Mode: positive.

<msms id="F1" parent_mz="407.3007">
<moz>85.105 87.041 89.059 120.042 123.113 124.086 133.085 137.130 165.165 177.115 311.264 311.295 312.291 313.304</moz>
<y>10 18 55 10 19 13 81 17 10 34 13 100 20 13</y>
<label>"" "" "C4H9O2+" "" "" "" "C6H13O3+" "" "" "" "" "C20H39O2+ (CH4O5 lost)" "" ""</label>
</msms>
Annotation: Best ion formula, uncertain: C21H43O7+. Confidence 0.60. Retention time: 8.0 min.

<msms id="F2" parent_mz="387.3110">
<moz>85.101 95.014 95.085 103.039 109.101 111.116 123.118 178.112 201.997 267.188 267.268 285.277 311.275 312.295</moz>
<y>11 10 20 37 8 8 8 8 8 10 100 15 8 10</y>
<label>"C6H13+" "" "C7H11+" "C4H7O3+" "C8H13+" "C8H15+" "" "" "" "" "C18H35O+ (C4H8O4 lost)" "C18H37O2+ (C4H6O3 lost)" "" ""</label>
</msms>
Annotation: Best ion formula, uncertain: C22H43O5+. Confidence 0.73. Retention time: 8.0 min.
Structure candidates for C22H42O5 [M+H]+, most likely first: [2-(2-hydroxyethoxy)oxiran-2-yl] octadecanoate, CCCCCCCCCCCCCCCCCC(=O)OC1(OCCO)CO1, p=0.14; 1-(4-acetyloxynonoxy)nonan-4-yl acetate, CCCCCC(CCCOCCCC(CCCCC)OC(C)=O)OC(C)=O, p=0.05; (1,2-dihydroxy-3-oxobutan-2-yl) octadecanoate, CCCCCCCCCCCCCCCCCC(=O)OC(O)(CO)C(C)=O, p=0.03; none of these, p=0.78

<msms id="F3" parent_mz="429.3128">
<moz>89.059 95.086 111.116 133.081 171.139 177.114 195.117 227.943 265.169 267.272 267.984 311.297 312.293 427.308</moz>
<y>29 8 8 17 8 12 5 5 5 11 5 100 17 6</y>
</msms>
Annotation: Best ion formula, uncertain: C26H41N2O3+. A better scan would help confirm this. Retention time: 7.9 min.

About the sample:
Source: Homo sapiens
MS platform: maXis impact HD
Material: stool (fecal swab)
Method: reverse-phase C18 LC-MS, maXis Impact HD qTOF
Extract: 90% ethanol-water
Project: American Gut Phase 1 - Metabolomics
